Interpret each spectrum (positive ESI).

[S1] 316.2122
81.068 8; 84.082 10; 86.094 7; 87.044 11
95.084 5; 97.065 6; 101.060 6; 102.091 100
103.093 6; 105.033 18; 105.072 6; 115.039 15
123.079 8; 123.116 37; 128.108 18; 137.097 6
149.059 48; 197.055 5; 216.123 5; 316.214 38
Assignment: C16H30NO5+; most likely C16H29NO5 as [M+H]+. No structure assigned. Class: Fatty Acyls. Estimated probability 0.87. Observed at 127 s.
Annotated peaks: 84.082 = C5H10N+ | 87.044 = C4H7O2+ | 97.065 = C6H9O+ | 101.060 = C5H9O2+ | 102.091 = C5H12NO+ | 105.033 = C7H5O+ | 115.039 = C5H7O3+ | 123.116 = C9H15+ | 149.059 = C9H9O2+ | 216.123 = C10H18NO4+ | 316.214 = C16H30NO5+ (precursor)
Possible structures for C16H29NO5 [M+H]+ (probability): COC(=O)CCC(=O)OCCN1C(C)(C)CC(O)CC1(C)C (0.21) | COC(=O)CCC(=O)OC1CC(C)(C)N(CCO)C(C)(C)C1 (in silico) (0.06) | none of these (0.73)

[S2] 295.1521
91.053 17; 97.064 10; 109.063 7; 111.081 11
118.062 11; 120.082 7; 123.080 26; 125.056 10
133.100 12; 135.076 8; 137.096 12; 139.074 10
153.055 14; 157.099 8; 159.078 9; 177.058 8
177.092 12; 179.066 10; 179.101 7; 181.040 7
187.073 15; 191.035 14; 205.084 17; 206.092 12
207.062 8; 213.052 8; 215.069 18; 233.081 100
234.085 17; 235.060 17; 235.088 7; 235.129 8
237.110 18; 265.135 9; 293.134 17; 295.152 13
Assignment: Ion formula probably C12H19N6O3+. This spectrum alone may not be enough to confirm it. Estimated probability 0.50. Observed at 216 s.
Annotated peaks: 91.053 = C7H7+ | 97.064 = C6H9O+ | 111.081 = C7H11O+ | 135.076 = C4H11N2O3+ | 153.055 = C8H9O3+ | 179.066 = C6H7N6O+ | 187.073 = C10H9N3O+• | 205.084 = C10H11N3O2+• | 206.092 = C10H12N3O2+ | 207.062 = C7H7N6O2+ | 215.069 = C11H9N3O2+• | 235.129 = C10H15N6O+ | 295.152 = C12H19N6O3+ (precursor)
Possible structures for C12H18N6O3 [M+H]+ (probability): Puromycin aminonucleoside, CN(C)c1ncnc2c1ncn2C1OC(CO)C(N)C1O (0.37) | none of these (0.63)

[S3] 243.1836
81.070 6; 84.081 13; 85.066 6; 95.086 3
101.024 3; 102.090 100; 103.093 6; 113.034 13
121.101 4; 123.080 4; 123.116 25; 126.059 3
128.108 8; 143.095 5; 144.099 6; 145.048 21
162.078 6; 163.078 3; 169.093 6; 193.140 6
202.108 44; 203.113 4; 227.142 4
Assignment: Low-mass fragments fit 123.116 C9H15+, 84.081 C5H10N+, 81.070 C6H9+. Observed at 14 s.

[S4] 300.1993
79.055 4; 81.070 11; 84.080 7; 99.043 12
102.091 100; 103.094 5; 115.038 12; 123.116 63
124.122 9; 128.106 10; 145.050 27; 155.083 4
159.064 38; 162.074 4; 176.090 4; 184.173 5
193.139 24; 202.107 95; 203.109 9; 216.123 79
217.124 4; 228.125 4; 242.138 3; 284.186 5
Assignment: Reads as magnesium adduct ion (MgC12H31NO4Na+). Estimated probability 0.56. Observed at 157 s.

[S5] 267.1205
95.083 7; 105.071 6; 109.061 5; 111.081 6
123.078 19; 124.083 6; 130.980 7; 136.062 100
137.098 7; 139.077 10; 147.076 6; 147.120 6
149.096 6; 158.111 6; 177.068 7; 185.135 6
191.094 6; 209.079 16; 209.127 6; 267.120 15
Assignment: C10H15N6O3+; most likely C10H14N6O3 as [M+H]+. No structure assigned. A better scan would help confirm this. Estimated probability 0.82. Observed at 21 s.
Annotated peaks: 109.061 = C2H9N2O3+ | 136.062 = C5H6N5+ | 147.076 = C5H11N2O3+ | 267.120 = C10H15N6O3+ (precursor)
Possible structures for C10H14N6O3 [M+H]+ (probability): 2-(aminomethyl)-5-(6-aminopurin-9-yl)oxolane-3,4-diol, NCC1OC(n2cnc3c(N)ncnc32)C(O)C1O (0.07) | 2'-Amino-2'-deoxyadenosine, Nc1ncnc2c1ncn2C1OC(CO)C(O)C1N (0.05) | 3'-Amino-3'-deoxyadenosine, Nc1ncnc2c1ncn2C1OC(CO)C(N)C1O (0.05) | none of these (0.83)

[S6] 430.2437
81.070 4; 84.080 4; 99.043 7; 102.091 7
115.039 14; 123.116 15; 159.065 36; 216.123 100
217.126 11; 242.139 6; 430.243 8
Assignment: [M+H]+ of C21H35NO8, probably COC(=O)CCC(=O)OCCN1C(C)(C)CC(OC(=O)CCC(=O)OC)CC1(C)C. Class: Carboxylic acids and derivatives. Estimated probability 0.78. Observed at 178 s.
Annotated peaks: 99.043 = C5H7O2+ | 102.091 = C5H12NO+ | 115.039 = C5H7O3+ from *C(=O)CCC(=O)OC | 123.116 = C9H15+ | 159.065 = C7H11O4+ from *CCOC(=O)CCC(=O)OC | 216.123 = C10H18NO4+ | 242.139 = C12H20NO4+ | 430.243 = C21H36NO8+ (precursor)
Possible structures for C21H35NO8 [M+H]+ (probability): COC(=O)CCC(=O)OCCN1C(C)(C)CC(OC(=O)CCC(=O)OC)CC1(C)C (0.78) | none of these (0.22)

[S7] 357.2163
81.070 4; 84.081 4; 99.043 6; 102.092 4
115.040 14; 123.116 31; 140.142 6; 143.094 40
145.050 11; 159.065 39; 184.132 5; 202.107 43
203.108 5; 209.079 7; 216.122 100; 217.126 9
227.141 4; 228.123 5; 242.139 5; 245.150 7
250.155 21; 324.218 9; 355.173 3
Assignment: Reads as magnesium adduct ion (MgC17H34N2O2Cl+). Estimated probability 0.51. Observed at 176 s.

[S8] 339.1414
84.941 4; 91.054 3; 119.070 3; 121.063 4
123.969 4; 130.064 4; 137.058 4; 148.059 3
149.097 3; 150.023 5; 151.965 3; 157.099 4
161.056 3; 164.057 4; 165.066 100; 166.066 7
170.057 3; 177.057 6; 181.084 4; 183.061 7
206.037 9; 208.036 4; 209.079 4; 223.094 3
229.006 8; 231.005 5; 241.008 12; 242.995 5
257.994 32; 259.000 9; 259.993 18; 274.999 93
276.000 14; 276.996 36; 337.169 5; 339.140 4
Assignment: Ion formula probably C15H24NaO7+. This spectrum alone may not be enough to confirm it. Some main peaks are unassigned, so the spectrum may be mixed. Observed at 188 s.

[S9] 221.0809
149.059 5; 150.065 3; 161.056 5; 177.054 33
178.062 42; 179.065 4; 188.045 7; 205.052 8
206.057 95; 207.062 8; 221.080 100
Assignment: [M+H]+ of C12H12O4; probably Eugenitin, COc1cc2oc(C)cc(=O)c2c(O)c1C or a near isomer. Class: Benzopyrans. Estimated probability 0.78. Observed at 76 s.
Annotated peaks: 149.059 = C9H9O2+ | 177.054 = C10H9O3+ | 178.062 = C10H10O3+• | 206.057 = C11H10O4+• | 221.080 = C12H13O4+ (precursor)
Possible structures for C12H12O4 [M+H]+ (probability): Eugenitin, COc1cc2oc(C)cc(=O)c2c(O)c1C (0.37) | 2,6-dimethyl-5-methoxyl-7-hydroxylchromone, COc1c(C)c(O)cc2oc(C)cc(=O)c12 (0.06) | Isoeugenitin, COc1cc(O)c2c(=O)cc(C)oc2c1C (0.04) | none of these (0.53)

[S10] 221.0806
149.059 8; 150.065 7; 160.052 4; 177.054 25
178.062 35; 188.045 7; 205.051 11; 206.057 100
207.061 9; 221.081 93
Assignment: [M+H]+ of C12H12O4; probably Eugenitin, COc1cc2oc(C)cc(=O)c2c(O)c1C or a near isomer. Class: Benzopyrans. Estimated probability 0.78. Observed at 46 s.
Annotated peaks: 149.059 = C9H9O2+ | 177.054 = C10H9O3+ | 178.062 = C10H10O3+• | 206.057 = C11H10O4+• | 221.081 = C12H13O4+ (precursor)
Possible structures for C12H12O4 [M+H]+ (probability): Eugenitin, COc1cc2oc(C)cc(=O)c2c(O)c1C (0.37) | 2,6-dimethyl-5-methoxyl-7-hydroxylchromone, COc1c(C)c(O)cc2oc(C)cc(=O)c12 (0.06) | Isoeugenitin, COc1cc(O)c2c(=O)cc(C)oc2c1C (0.04) | none of these (0.53)

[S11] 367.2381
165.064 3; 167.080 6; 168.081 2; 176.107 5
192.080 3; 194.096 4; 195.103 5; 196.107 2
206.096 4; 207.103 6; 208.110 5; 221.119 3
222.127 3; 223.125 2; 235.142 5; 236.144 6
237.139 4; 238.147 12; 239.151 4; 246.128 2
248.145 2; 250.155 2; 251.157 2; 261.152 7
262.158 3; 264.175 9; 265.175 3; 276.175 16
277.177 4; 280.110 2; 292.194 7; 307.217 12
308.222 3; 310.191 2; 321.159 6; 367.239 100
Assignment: [M+H]+ of C23H30N2O2, probably Fumigaclavine C, C=CC(C)(C)c1[nH]c2cccc3c2c1CC1C3C(OC(C)=O)C(C)CN1C. Class: Ergoline and derivatives. Estimated probability 0.89. Observed at 208 s.
Annotated peaks: 167.080 = C8H11N2O2+ | 176.107 = C11H14NO+ | 192.080 = C14H10N+ | 194.096 = C14H12N+ | 206.096 = C15H12N+ | 207.103 = C15H13N+• | 221.119 = C16H15N+• | 222.127 = C16H16N+ | 236.144 = C17H18N+ | 237.139 = C16H17N2+ | 238.147 = C16H18N2+• | 264.175 = C19H22N+ | 292.194 = C20H24N2+• | 307.217 = C21H27N2+ from *C1C(C)CN(C)C2Cc3c(C(C)(C)C=C)[nH]c4cccc(c34)C12 | 310.191 = C21H26O2+• | 367.239 = C23H31N2O2+ (precursor)
Possible structures for C23H30N2O2 [M+H]+ (probability): Fumigaclavine C, C=CC(C)(C)c1[nH]c2cccc3c2c1CC1C3C(OC(C)=O)C(C)CN1C (0.89) | none of these (0.11)

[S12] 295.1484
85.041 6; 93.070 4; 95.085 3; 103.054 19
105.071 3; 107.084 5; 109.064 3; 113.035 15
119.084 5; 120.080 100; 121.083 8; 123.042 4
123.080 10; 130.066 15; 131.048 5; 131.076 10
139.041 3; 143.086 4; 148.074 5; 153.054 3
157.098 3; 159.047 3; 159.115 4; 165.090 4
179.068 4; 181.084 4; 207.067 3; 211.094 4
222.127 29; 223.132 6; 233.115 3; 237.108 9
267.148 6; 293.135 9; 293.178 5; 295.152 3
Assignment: Low-mass fragments fit 120.080 C8H10N+, 103.054 C8H7+. Commonly read as 120.080 (phenylalanine immonium), though other structures fit. Observed at 206 s.

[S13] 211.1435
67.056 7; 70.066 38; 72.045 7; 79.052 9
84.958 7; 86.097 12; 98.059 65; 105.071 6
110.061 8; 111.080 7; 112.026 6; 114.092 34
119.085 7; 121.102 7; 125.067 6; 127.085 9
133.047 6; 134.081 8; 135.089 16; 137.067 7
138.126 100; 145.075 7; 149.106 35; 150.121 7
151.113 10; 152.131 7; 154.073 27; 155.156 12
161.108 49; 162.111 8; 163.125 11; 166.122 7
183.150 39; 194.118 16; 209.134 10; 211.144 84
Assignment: The ion is C11H19N2O2+. Estimated probability 0.95. Observed at 163 s.
Annotated peaks: 70.066 = C4H8N+ | 72.045 = C3H6NO+ | 86.097 = C5H12N+ | 98.059 = C5H8NO+ | 111.080 = C7H11O+ | 114.092 = C6H12NO+ | 119.085 = C9H11+ | 145.075 = C9H9N2+ | 154.073 = C7H10N2O2+• | 161.108 = C10H13N2+ | 166.122 = C10H16NO+ | 183.150 = C10H19N2O+ | 211.144 = C11H19N2O2+ (precursor)

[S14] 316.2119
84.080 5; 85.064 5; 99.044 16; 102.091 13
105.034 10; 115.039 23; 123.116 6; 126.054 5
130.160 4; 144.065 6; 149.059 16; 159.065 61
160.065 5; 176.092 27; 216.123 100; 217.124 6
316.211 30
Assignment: [M+H]+ of C16H29NO5; best candidate, uncertain: COC(=O)CCC(=O)OCCN1C(C)(C)CC(O)CC1(C)C. Estimated probability 0.50. Observed at 97 s.
Annotated peaks: 84.080 = C5H10N+ | 85.064 = C5H9O+ | 99.044 = C5H7O2+ | 102.091 = C5H12NO+ | 105.034 = C7H5O+ | 115.039 = C5H7O3+ | 123.116 = C9H15+ | 126.054 = C6H8NO2+ | 144.065 = C6H10NO3+ | 149.059 = C9H9O2+ | 159.065 = C7H11O4+ | 176.092 = C7H14NO4+ | 216.123 = C10H18NO4+ | 316.211 = C16H30NO5+ (precursor)
Possible structures for C16H29NO5 [M+H]+ (probability): COC(=O)CCC(=O)OCCN1C(C)(C)CC(O)CC1(C)C (0.50) | C=C(CC(=O)OC)OOCCN1C(C)(C)CC(O)CC1(C)C (0.06) | COC(=O)CCC(=O)OCCN1C(C)(C)CCC(O)C1(C)C (0.03) | none of these (0.41)

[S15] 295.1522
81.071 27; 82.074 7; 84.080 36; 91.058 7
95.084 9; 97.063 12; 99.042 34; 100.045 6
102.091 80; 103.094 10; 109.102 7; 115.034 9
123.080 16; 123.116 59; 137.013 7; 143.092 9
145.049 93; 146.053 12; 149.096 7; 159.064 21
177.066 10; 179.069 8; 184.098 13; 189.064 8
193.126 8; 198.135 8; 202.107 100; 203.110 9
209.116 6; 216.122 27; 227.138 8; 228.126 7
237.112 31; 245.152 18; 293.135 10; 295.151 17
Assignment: Low-mass fragments fit 149.096 C10H13O+, 102.091 C5H12NO+, 84.080 C5H10N+. Commonly read as 84.080 (lysine or pipecolate immonium), though other structures fit. Observed at 162 s.

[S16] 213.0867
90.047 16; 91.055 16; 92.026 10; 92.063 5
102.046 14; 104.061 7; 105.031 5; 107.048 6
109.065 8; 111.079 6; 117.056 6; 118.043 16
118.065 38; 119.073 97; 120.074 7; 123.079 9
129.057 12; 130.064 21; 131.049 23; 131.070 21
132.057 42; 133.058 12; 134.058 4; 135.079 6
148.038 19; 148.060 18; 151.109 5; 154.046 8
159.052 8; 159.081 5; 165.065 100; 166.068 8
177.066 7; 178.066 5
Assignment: [M+H]+ of C9H12N2O4, probably NC(CO)C(O)c1ccc([N+](=O)[O-])cc1. Estimated probability 0.76. Observed at 31 s.
Annotated peaks: 90.047 = C7H6+• | 102.046 = C8H6+• | 109.065 = C7H9O+ | 111.079 = C7H11O+ | 118.065 = C8H8N+ | 119.073 = C8H9N+• | 131.070 = C6H11O3+ | 148.060 = C5H10NO4+ | 165.065 = C8H9N2O2+ | 177.066 = C9H9N2O2+
Possible structures for C9H12N2O4 [M+H]+ (probability): NC(CO)C(O)c1ccc([N+](=O)[O-])cc1 (0.76) | none of these (0.24)

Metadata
Acquired on: impact HD
Preparation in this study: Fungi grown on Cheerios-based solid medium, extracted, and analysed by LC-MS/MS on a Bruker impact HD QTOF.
Material: fungal culture extract
Medium: Cheerios-based medium
Run type: medium control
Title: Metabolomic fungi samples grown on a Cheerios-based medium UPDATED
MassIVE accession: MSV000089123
